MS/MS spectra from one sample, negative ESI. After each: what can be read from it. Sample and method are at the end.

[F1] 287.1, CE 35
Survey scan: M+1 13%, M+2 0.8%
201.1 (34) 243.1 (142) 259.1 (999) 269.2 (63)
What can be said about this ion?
Ion formula probably C15H11O6-. This scan alone may not settle the call. RT = 26.9 min

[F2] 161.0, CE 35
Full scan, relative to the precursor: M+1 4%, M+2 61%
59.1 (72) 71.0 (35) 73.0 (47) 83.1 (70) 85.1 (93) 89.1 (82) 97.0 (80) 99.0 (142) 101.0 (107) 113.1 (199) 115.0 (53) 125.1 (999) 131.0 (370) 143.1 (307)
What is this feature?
Ion formula probably C6H3Cl2O-. May be an in-source fragment. RT = 27.1 min

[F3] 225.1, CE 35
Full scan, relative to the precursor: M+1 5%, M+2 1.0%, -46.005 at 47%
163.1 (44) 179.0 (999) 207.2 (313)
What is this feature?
Ion formula probably C7H13O8-. This scan alone may not settle the call. RT = 27.2 min

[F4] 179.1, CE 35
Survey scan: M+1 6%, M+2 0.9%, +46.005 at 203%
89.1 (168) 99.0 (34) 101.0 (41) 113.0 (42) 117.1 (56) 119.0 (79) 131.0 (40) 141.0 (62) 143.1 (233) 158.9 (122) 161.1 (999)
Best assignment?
Ion formula probably C6H11O6-. This scan alone may not settle the call. RT = 26.8 min

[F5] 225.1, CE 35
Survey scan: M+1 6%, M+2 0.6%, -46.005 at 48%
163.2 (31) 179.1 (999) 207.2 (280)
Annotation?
Ion formula probably C7H13O8-. This scan alone may not settle the call. RT = 27.2 min

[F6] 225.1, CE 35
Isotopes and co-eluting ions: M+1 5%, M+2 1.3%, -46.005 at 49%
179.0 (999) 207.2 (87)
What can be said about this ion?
Ion formula probably C7H13O8-. This scan alone may not settle the call. (p = 0.88). RT = 26.8 min

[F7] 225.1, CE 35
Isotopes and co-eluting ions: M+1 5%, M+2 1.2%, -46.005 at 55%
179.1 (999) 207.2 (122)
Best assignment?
Ion formula probably C7H13O8-. Another ion of the same compound would help confirm this. RT = 27.0 min

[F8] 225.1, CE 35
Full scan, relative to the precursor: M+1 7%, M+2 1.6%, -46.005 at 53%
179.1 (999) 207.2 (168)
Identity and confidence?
Ion formula probably C7H13O8-. Another ion of the same compound would help confirm this. RT = 27.0 min

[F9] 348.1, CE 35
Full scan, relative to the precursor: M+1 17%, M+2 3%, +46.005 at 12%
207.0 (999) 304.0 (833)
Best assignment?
Tentatively Ampicillin, CC1(C)SC2C(NC(=O)C(N)c3ccccc3)C(=O)N2C1C(=O)O or a related isomer (C16H19N3O4S, [M-H]-). This scan alone may not settle the call. (p = 0.56). RT = 27.1 min.
Ranked candidates for C16H19N3O4S [M-H]-: 0.56 Ampicillin, CC1(C)SC2C(NC(=O)C(N)c3ccccc3)C(=O)N2C1C(=O)O; 0.06 CC1(C)SC2CN(NC(=O)Cc3ccccc3)C(=O)N2C1C(=O)O; 0.06 Penicillin T, CC1(C)SC2C(NC(=O)Cc3ccc(N)cc3)C(=O)N2C1C(=O)O; 0.04 cephradine, CC1=C(C(=O)O)N2C(=O)C(NC(=O)C(N)C3=CCC=CC3)C2SC1; 0.28 something else

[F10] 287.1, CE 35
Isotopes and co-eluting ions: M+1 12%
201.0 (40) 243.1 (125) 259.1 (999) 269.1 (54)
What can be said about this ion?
Tentatively Dihydrokaempferol, O=C1c2c(O)cc(O)cc2OC(c2ccc(O)cc2)C1O or a related isomer (C15H12O6, [M-H]-). (p = 0.64). RT = 26.9 min.
Ranked candidates for C15H12O6 [M-H]-: 0.32 Dihydrokaempferol, O=C1c2c(O)cc(O)cc2OC(c2ccc(O)cc2)C1O; 0.68 something else

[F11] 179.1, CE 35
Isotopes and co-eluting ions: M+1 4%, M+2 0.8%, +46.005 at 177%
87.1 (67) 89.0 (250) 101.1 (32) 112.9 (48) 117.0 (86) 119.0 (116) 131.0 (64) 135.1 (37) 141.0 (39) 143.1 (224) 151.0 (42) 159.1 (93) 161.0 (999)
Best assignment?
Ion formula probably C6H11O6-. (p = 0.71). RT = 27.0 min.
Ranked candidates for C6H12O6 [M-H]-: 0.17 myo-Inositol, OC1C(O)C(O)C(O)C(O)C1O; 0.83 something else

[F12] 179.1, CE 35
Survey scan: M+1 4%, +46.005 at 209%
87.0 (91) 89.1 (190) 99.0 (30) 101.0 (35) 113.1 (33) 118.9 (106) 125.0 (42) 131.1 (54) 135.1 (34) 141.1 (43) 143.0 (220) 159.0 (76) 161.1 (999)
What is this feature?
Ion formula probably C6H11O6-. Another ion of the same compound would help confirm this. RT = 26.8 min

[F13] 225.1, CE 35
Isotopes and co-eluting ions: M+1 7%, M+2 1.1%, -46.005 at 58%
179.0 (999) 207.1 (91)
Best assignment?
Ion formula probably C7H13O8-. Another ion of the same compound would help confirm this. RT = 27.0 min

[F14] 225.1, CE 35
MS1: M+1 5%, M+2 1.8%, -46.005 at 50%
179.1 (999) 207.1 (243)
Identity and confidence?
Ion formula probably C7H13O8-. Another ion of the same compound would help confirm this. RT = 27.1 min

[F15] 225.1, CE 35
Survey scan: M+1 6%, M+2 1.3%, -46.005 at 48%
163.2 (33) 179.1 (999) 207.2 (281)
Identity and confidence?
Ion formula probably C7H13O8-. This scan alone may not settle the call. RT = 27.2 min

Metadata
Listed for the study as a whole: Jatropha curcas, blank sample
Acquired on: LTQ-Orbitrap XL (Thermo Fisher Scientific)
This injection: organism: Jatropha curcas; tissue: fruit; isolate: KDRI2022_SE15_JC0001
Dataset: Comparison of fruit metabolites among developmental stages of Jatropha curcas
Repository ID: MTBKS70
